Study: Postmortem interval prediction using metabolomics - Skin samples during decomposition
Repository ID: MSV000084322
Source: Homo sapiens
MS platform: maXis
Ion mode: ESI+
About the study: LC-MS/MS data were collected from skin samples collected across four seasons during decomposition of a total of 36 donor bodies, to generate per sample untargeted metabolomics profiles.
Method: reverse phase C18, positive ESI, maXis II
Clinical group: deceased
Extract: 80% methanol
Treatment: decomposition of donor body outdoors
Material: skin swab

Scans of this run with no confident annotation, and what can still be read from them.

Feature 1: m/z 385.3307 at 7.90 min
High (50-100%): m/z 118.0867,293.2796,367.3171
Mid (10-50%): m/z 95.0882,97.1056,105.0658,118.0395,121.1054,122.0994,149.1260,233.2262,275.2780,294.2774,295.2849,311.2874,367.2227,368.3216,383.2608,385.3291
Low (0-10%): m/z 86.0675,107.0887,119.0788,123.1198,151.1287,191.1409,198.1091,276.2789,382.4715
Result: A weak lead: MG 20:1, C23H44O4, [M+H]+. Some main peaks are unassigned, so the spectrum may be mixed.

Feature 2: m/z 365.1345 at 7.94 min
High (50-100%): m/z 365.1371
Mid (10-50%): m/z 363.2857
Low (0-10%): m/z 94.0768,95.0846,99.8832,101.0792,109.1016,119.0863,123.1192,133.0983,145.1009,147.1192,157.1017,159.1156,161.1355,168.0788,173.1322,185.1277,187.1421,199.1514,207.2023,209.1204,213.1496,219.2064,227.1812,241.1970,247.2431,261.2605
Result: By mass alone: 157.1017 C12H13+, 109.1016 C8H13+.

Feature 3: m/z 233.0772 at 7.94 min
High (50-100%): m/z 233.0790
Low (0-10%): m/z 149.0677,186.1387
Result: Tentative composition C11H14NaO4+. This ion alone may not settle the call.

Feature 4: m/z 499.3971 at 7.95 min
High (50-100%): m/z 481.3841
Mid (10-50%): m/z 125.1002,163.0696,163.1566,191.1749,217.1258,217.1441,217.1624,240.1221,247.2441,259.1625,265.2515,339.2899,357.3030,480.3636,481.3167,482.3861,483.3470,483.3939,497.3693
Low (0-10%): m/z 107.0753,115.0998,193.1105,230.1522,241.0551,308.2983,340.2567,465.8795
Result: Tentative composition C29H55O6+. This scan alone may not settle the call. Some main peaks are unassigned, so the spectrum may be mixed.

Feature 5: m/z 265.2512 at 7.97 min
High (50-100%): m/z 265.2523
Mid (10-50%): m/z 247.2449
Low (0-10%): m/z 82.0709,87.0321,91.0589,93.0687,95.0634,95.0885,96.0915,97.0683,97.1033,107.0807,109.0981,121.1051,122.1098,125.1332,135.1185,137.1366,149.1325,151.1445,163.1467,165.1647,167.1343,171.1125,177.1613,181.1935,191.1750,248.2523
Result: The ion is C18H33O+.

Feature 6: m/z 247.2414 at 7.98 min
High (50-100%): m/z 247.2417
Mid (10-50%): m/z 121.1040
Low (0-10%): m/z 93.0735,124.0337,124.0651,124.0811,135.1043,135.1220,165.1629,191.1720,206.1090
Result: Tentative composition C18H31+. This ion alone may not settle the call.

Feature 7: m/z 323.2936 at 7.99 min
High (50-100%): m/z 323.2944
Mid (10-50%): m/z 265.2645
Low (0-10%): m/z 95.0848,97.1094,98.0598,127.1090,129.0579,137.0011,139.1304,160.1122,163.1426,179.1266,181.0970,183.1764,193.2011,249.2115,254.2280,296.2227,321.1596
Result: Tentative composition C21H39O2+. This ion alone may not settle the call.

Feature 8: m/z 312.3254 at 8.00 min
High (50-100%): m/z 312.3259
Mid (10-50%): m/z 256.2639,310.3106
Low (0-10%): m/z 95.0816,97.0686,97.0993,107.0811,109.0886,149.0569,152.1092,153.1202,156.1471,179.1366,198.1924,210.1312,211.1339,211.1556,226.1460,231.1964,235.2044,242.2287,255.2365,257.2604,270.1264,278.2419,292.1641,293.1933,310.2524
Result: Tentative composition C20H42NO+.

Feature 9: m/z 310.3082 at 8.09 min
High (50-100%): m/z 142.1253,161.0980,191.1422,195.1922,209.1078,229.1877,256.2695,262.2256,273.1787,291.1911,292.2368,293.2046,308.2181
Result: Tentative composition C20H40NO+. This scan alone may not settle the call.

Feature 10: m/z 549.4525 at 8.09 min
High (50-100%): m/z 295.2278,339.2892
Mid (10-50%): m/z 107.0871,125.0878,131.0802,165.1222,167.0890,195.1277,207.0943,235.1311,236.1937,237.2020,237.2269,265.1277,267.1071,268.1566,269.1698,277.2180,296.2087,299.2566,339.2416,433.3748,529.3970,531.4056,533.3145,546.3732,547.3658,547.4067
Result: By mass alone: 165.1222 C6H17N2O3+, 131.0802 C5H11N2O2+, 107.0871 C8H11+.

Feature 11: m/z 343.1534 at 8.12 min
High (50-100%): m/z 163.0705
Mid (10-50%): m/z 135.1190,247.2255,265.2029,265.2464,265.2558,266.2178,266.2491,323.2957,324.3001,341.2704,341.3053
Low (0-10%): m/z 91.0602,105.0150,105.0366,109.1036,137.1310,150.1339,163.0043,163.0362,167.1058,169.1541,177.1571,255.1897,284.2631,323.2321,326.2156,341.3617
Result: Tentative composition C20H23O5+. This scan alone may not settle the call. Some main peaks are unassigned, so the spectrum may be mixed.

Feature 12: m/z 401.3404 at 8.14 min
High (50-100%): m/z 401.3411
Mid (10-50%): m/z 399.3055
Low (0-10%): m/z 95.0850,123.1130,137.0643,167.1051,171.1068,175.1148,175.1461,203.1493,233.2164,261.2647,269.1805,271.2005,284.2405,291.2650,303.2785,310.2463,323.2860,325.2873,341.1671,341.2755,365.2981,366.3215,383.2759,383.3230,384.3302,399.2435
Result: Tentative composition C27H45O2+. This scan alone may not settle the call.

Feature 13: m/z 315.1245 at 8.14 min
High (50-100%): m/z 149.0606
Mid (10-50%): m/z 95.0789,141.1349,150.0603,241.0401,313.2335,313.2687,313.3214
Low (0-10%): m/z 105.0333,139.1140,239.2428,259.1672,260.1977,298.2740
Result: The ion is C18H19O5+. This scan alone may not settle the call.

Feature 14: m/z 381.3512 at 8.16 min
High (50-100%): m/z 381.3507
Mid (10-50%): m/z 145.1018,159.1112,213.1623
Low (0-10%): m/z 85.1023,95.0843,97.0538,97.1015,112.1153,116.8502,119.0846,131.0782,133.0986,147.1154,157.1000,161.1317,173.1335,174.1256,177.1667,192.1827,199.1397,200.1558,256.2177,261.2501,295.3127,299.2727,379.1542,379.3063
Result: Tentative composition C28H45+. This scan alone may not settle the call.

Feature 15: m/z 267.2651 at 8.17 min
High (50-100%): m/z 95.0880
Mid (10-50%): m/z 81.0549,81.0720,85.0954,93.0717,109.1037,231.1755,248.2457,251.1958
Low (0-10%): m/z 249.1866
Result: Tentative composition C18H35O+. This scan alone may not settle the call. Some main peaks are unassigned, so the spectrum may be mixed.

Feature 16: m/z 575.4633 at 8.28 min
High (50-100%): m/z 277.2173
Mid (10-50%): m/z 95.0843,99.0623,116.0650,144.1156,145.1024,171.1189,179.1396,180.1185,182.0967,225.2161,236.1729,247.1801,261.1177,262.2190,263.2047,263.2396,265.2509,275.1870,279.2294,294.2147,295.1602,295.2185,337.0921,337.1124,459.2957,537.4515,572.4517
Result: Tentative composition C36H63O5+. This scan alone may not settle the call. Some main peaks are unassigned, so the spectrum may be mixed.

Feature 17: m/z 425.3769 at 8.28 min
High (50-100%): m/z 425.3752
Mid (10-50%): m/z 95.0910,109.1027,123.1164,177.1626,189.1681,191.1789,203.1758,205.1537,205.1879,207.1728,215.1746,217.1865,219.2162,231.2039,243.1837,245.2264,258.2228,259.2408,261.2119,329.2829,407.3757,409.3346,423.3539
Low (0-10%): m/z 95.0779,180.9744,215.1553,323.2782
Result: Tentative composition C30H49O+.

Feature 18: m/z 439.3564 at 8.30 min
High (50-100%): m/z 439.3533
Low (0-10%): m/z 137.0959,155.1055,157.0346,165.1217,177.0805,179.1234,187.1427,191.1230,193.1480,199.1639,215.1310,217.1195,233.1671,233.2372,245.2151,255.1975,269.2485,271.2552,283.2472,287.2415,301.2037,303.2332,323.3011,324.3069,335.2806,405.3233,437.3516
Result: Tentative composition C30H47O2+. This scan alone may not settle the call.

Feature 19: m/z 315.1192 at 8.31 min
High (50-100%): m/z 149.0596 [C9H9O2+]
Mid (10-50%): m/z 105.0241,149.0202,150.0599,173.1159,299.2636,313.2195
Low (0-10%): m/z 159.0804 [C11H11O+],165.0970,221.9977,226.1309,239.2087,254.1219,313.2541,313.2991
Result: Tentatively Diethylene glycol dibenzoate, O=C(OCCOCCOC(=O)c1ccccc1)c1ccccc1 (C18H18O5, [M+H]+). Confidence 0.63.
Chance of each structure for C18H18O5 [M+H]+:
- 0.63 Diethylene glycol dibenzoate, O=C(OCCOCCOC(=O)c1ccccc1)c1ccccc1
- 0.37 none of these
